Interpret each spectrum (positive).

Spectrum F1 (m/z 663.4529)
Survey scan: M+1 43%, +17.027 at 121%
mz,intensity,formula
166.075,12,
323.210,13,
327.077,30,
383.141,43,C22H24O4P+
439.203,43,C26H32O4P+
495.265,100,C30H40O4P+
551.328,40,C34H48O4P+
607.391,56,C38H56O4P+ (loss of C4H8)
656.536,13,
663.453,18,C42H64O4P+ (precursor)
Tentatively Tris(2,4-di-tert-butylphenyl)phosphate, CC(C)(C)c1ccc(OP(=O)(Oc2ccc(C(C)(C)C)cc2C(C)(C)C)Oc2ccc(C(C)(C)C)cc2C(C)(C)C)c(C(C)(C)C)c1 or a related isomer (C42H63O4P, [M+H]+). Estimated probability 0.69. Observed at 2.4 min. CE 35.
Chance of each structure for C42H63O4P [M+H]+: Tris(2,4-di-tert-butylphenyl)phosphate, CC(C)(C)c1ccc(OP(=O)(Oc2ccc(C(C)(C)C)cc2C(C)(C)C)Oc2ccc(C(C)(C)C)cc2C(C)(C)C)c(C(C)(C)C)c1 (37%); tris(3,5-ditert-butylphenyl) phosphate, CC(C)(C)c1cc(OP(=O)(Oc2cc(C(C)(C)C)cc(C(C)(C)C)c2)Oc2cc(C(C)(C)C)cc(C(C)(C)C)c2)cc(C(C)(C)C)c1 (4%); something else (59%)

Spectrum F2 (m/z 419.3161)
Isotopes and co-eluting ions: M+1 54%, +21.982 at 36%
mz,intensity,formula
67.032,15,
71.085,40,C5H11+
149.023,100,C8H5O3+
283.892,14,
348.883,14,
407.412,16,
Tentatively Diisononyl phthalate, CC(C)CCCCCCOC(=O)c1ccccc1C(=O)OCCCCCCC(C)C or a related isomer (C26H42O4, [M+H]+). Class: Benzene and substituted derivatives. Estimated probability 0.52. Observed at 2.4 min. CE 35.
Chance of each structure for C26H42O4 [M+H]+: Diisononyl phthalate, CC(C)CCCCCCOC(=O)c1ccccc1C(=O)OCCCCCCC(C)C (27%); Dinonyl phthalate, CCCCCCCCCOC(=O)c1ccccc1C(=O)OCCCCCCCCC (5%); Octyl decyl phthalate, CCCCCCCCCCOC(=O)c1ccccc1C(=O)OCCCCCCCC (4%); something else (64%)

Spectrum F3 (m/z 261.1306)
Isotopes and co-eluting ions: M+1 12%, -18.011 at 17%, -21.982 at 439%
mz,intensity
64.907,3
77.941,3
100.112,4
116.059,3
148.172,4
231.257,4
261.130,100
Ion formula C10H22NaO6+; adduct and structure open. Another ion of the same compound would help confirm this. Observed at 2.4 min. CE 35.

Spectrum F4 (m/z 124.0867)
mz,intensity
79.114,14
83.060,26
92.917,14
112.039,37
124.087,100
Ion formula C6H10N3+; adduct and structure open. A better scan would help confirm this. Observed at 2.5 min. CE 35.

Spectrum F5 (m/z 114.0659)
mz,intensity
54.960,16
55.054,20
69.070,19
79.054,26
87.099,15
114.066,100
Ion formula C4H8N3O+; adduct and structure open. A better scan would help confirm this. The spectrum may be mixed. Observed at 2.2 min. CE 35.

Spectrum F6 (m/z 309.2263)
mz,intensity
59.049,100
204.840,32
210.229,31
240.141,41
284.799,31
Tentatively PPG (5), CC(O)COC(C)COC(C)COC(C)COC(C)CO (C15H32O6, [M+H]+). Much of the strong signal is not assigned to this ion. Observed at 2.2 min. CE 35.

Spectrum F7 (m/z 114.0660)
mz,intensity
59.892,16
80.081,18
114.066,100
Best ion formula, uncertain: C4H8N3O+. A better scan would help confirm this. Observed at 2.4 min. CE 35.

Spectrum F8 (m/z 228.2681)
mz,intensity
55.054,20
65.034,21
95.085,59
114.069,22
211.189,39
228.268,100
Ion formula C15H34N+; adduct and structure open. A better scan would help confirm this. The spectrum may be mixed. Observed at 2.3 min. CE 35.

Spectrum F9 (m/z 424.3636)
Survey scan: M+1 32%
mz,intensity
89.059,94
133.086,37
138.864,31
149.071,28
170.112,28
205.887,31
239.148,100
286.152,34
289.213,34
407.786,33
Tentatively Laureth-5, CCCCCCCCCCCCOCCOCCOCCOCCOCCO or a related isomer (C22H46O6, [M+NH4]+). Much of the strong signal is not assigned to this ion. Observed at 2.4 min. CE 35.

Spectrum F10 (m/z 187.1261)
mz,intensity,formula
55.054,31,C4H7+
83.085,15,C6H11+
88.021,100,C3H6NS+ (loss of C6H13N)
118.967,36,
119.975,27,
187.126,26,C9H19N2S+ (precursor)
Tentatively 3-cyclohexyl-1,1-dimethylthiourea, CN(C)C(=S)NC1CCCCC1 or a related isomer (C9H18N2S, [M+H]+). Estimated probability 0.52. Observed at 2.4 min. CE 35.
Chance of each structure for C9H18N2S [M+H]+: 3-cyclohexyl-1,1-dimethylthiourea, CN(C)C(=S)NC1CCCCC1 (42%); something else (58%)

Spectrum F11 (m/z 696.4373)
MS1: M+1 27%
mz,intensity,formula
87.044,27,C4H7O2+
89.034,15,
89.059,100,C4H9O2+ (piece *CCOCCO)
90.063,19,
133.085,38,C6H13O3+ (piece *CCOCCOCCO)
177.111,21,C8H17O4+ (piece *CCOCCOCCOCCO)
534.451,12,
598.790,14,
599.326,13,
680.417,28,
[M+NH4]+ of C30H62O16, probably HO-PEG15-OH, OCCOCCOCCOCCOCCOCCOCCOCCOCCOCCOCCOCCOCCOCCOCCO. Class: Organooxygen compounds. A better scan would help confirm this. Estimated probability 0.83. Observed at 2.2 min. CE 35.
Chance of each structure for C30H62O16 [M+NH4]+: HO-PEG15-OH, OCCOCCOCCOCCOCCOCCOCCOCCOCCOCCOCCOCCOCCOCCOCCO (83%); something else (17%)

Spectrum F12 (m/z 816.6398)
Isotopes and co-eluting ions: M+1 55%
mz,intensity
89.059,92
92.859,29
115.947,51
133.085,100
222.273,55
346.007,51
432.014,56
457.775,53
Best ion formula, uncertain: C42H90NO13+. A better scan would help confirm this. Observed at 2.3 min. CE 35.

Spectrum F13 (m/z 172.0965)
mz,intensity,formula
68.049,22,C4H6N+
72.044,7,C3H6NO+
76.974,6,
80.049,6,C5H6N+ (loss of C3H8O3)
101.103,5,
106.132,6,
138.921,6,
166.883,5,
172.096,100,C8H14NO3+ (precursor)
Best ion formula, uncertain: C8H14NO3+. Estimated probability 0.65. Observed at 2.3 min. CE 35.
Chance of each structure for C8H13NO3 [M+H]+: Crotanecine, OCC1=CCN2CC(O)C(O)C12 (16%); COC(=O)C1CC2NC1CC2O (6%); something else (78%)

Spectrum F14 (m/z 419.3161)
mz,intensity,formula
71.085,27,C5H11+
85.101,23,C6H13+
91.983,10,
135.818,10,
149.023,100,C8H5O3+
151.903,11,
207.852,12,
272.857,11,
328.004,10,
Likely Diisononyl phthalate, CC(C)CCCCCCOC(=O)c1ccccc1C(=O)OCCCCCCC(C)C or a close isomer (C26H42O4, [M+H]+). Class: Benzene and substituted derivatives. Estimated probability 0.80. Observed at 2.3 min. CE 35.
Chance of each structure for C26H42O4 [M+H]+: Diisononyl phthalate, CC(C)CCCCCCOC(=O)c1ccccc1C(=O)OCCCCCCC(C)C (20%); Bis(3,5,5-trimethylhexyl) phthalate, CC(CCOC(=O)c1ccccc1C(=O)OCCC(C)CC(C)(C)C)CC(C)(C)C (9%); bis(2,4-dimethylheptyl) benzene-1,2-dicarboxylate, CCCC(C)CC(C)COC(=O)c1ccccc1C(=O)OCC(C)CC(C)CCC (5%); Dinonyl phthalate, CCCCCCCCCOC(=O)c1ccccc1C(=O)OCCCCCCCCC (4%); something else (62%)

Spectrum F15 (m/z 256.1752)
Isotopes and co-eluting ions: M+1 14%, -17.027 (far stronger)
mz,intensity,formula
57.070,4,C4H9+
58.029,4,
89.059,100,C4H9O2+ (piece *CCOCCO)
100.047,4,
130.086,7,
133.086,58,C6H13O3+ (piece *CCOCCOCCO)
177.112,9,C8H17O4+ (piece *CCOCCOCCOCCO)
196.169,11,
239.149,45,C10H23O6+ (loss of NH3)
[M+NH4]+ of C10H22O6, probably pentaethylene glycol, OCCOCCOCCOCCOCCO. Class: Organooxygen compounds. Estimated probability 0.90. Observed at 2.5 min. CE 35.
Chance of each structure for C10H22O6 [M+NH4]+: pentaethylene glycol, OCCOCCOCCOCCOCCO (90%); something else (10%)

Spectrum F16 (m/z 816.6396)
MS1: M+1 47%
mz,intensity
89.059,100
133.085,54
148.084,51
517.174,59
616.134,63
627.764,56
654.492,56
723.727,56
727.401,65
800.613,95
Best ion formula, uncertain: C42H90NO13+. A better scan would help confirm this. Much of the strong signal is not assigned to this ion. Observed at 2.4 min. CE 35.

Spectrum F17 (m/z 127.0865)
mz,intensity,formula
85.076,100,C4H9N2+ (loss of C2H2O)
88.041,9,
116.070,11,
Likely formula C6H10N2O ([M+H]+, ion C6H11N2O+). Estimated probability 0.79. Observed at 2.4 min. CE 35.

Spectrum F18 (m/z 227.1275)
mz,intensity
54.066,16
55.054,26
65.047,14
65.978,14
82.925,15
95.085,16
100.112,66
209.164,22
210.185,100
Ion formula C12H19O4+; adduct and structure open. A better scan would help confirm this. Much of the strong signal is not assigned to this ion. The spectrum may be mixed. Observed at 2.3 min. CE 35.

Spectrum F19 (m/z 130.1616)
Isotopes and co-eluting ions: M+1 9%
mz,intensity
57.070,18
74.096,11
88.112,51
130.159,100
No confident match or formula. Observed at 2.3 min. CE 35.

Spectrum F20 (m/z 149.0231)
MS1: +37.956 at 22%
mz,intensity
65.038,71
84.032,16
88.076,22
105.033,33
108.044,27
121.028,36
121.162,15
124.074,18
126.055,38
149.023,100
Ion formula C8H5O3+; adduct and structure open. Observed at 2.4 min. CE 35.

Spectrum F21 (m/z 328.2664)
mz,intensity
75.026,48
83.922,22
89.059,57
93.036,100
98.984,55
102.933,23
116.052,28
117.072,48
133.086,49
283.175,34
Unknown. The spectrum may be mixed. Observed at 2.4 min. CE 35.

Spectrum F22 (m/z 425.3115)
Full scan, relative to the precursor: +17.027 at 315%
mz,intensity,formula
67.055,71,C5H7+
199.831,77,
239.149,100,C11H19N4O2+
284.176,73,
Best ion formula, uncertain: C22H41N4O4+. Another ion of the same compound would help confirm this. Estimated probability 0.57. Observed at 2.3 min. CE 35.

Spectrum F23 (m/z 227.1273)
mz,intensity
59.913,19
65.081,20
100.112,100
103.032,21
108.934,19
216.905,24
Ion formula C12H19O4+; adduct and structure open. A better scan would help confirm this. Much of the strong signal is not assigned to this ion. The spectrum may be mixed. Observed at 2.3 min. CE 35.

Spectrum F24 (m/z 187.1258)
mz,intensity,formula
55.054,20,C4H7+
56.958,15,
68.092,13,
88.021,100,C3H6NS+ (loss of C6H13N)
99.935,17,
118.967,44,
119.975,18,
183.936,14,
Tentatively 3-cyclohexyl-1,1-dimethylthiourea, CN(C)C(=S)NC1CCCCC1 (C9H18N2S, [M+H]+). A better scan would help confirm this. Estimated probability 0.69. Observed at 2.3 min. CE 35.
Chance of each structure for C9H18N2S [M+H]+: 3-cyclohexyl-1,1-dimethylthiourea, CN(C)C(=S)NC1CCCCC1 (69%); something else (31%)

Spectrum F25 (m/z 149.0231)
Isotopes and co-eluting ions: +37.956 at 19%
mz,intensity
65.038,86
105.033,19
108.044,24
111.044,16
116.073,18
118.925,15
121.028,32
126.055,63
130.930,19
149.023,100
Ion formula C8H5O3+; adduct and structure open. May be an in-source fragment. Observed at 2.4 min. CE 35.

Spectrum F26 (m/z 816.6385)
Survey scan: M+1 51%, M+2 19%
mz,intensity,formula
89.059,100,C4H9O2+
132.045,34,
133.086,82,C6H13O3+
177.112,62,C8H17O4+
430.526,48,
Best ion formula, uncertain: C42H90NO13+. Estimated probability 0.72. Observed at 2.3 min. CE 35.

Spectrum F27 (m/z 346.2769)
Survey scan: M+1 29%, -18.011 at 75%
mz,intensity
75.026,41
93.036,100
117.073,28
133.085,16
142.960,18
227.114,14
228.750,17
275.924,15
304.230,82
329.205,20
Mass differences fit C3H6 to 304.230. Observed at 2.4 min. CE 35.

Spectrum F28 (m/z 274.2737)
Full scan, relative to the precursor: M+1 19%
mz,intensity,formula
70.065,5,C4H8N+
88.075,12,C4H10NO+
106.086,6,C4H12NO2+
143.953,4,
183.079,4,
192.079,4,
252.097,4,
256.264,5,C16H34NO+ (loss of H2O)
274.274,100,C16H36NO2+ (precursor)
Ion formula C16H36NO2+; adduct and structure open. Estimated probability 1.00. Observed at 2.3 min. CE 35.
Chance of each structure: Palmitic acid, CCCCCCCCCCCCCCCC(=O)O as [M+NH4]+ (30%); Lauryldiethanolamine, CCCCCCCCCCCCN(CCO)CCO as [M+H]+ (17%); something else (53%)

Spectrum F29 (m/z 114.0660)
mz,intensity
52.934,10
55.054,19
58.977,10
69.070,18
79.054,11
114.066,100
Best ion formula, uncertain: C4H8N3O+. Observed at 2.4 min. CE 35.

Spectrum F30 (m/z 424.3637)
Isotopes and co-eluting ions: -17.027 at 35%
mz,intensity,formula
72.989,32,
89.059,52,
133.086,92,
135.836,26,
210.050,24,
227.966,25,
239.148,100,C10H23O6+
Likely Laureth-5, CCCCCCCCCCCCOCCOCCOCCOCCOCCO or a close isomer (C22H46O6, [M+NH4]+). Class: Organooxygen compounds. Estimated probability 0.73. Observed at 2.4 min. CE 35.
Chance of each structure for C22H46O6 [M+NH4]+: Laureth-5, CCCCCCCCCCCCOCCOCCOCCOCCOCCO (27%); CCCCCCCCCCC(C)OCCOCCOCCOCCOCCO (6%); CCCCCCCCC(C)CCOCCOCCOCCOCCOCCO (4%); something else (63%)

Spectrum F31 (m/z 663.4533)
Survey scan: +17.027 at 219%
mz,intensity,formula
327.078,25,
383.141,55,C22H24O4P+
436.654,17,
439.203,76,C26H32O4P+
452.032,17,
469.450,17,
495.266,100,C30H40O4P+
551.328,44,C34H48O4P+
607.390,65,C38H56O4P+ (loss of C4H8)
663.452,49,C42H64O4P+ (precursor)
Likely Tris(2,4-di-tert-butylphenyl)phosphate, CC(C)(C)c1ccc(OP(=O)(Oc2ccc(C(C)(C)C)cc2C(C)(C)C)Oc2ccc(C(C)(C)C)cc2C(C)(C)C)c(C(C)(C)C)c1 or a close isomer (C42H63O4P, [M+H]+). Class: Organic phosphoric acids and derivatives. Estimated probability 0.80. Observed at 2.4 min. CE 35.
Chance of each structure for C42H63O4P [M+H]+: Tris(2,4-di-tert-butylphenyl)phosphate, CC(C)(C)c1ccc(OP(=O)(Oc2ccc(C(C)(C)C)cc2C(C)(C)C)Oc2ccc(C(C)(C)C)cc2C(C)(C)C)c(C(C)(C)C)c1 (32%); something else (68%)

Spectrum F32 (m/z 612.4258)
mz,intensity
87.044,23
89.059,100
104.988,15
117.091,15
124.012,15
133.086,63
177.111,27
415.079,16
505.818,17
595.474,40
Unassigned. The spectrum may be mixed. Observed at 2.4 min. CE 35.

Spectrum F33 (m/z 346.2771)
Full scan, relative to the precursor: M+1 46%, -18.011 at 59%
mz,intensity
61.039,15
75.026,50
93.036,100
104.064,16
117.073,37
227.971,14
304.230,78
Mass differences fit C3H6 to 304.230. Tentative formulas, best first: C19H40NO2S+ (82% of fragment height). Observed at 2.3 min. CE 35.

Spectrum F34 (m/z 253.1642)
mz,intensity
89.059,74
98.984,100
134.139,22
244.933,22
Ion formula C11H25O6+; adduct and structure open. A better scan would help confirm this. Much of the strong signal is not assigned to this ion. The spectrum may be mixed. Observed at 2.4 min. CE 35.

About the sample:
Acquired on: Obitrap ID-X Tribrid
Run details: method: HILIC, positive ESI, metabolomics; run type: blank
Data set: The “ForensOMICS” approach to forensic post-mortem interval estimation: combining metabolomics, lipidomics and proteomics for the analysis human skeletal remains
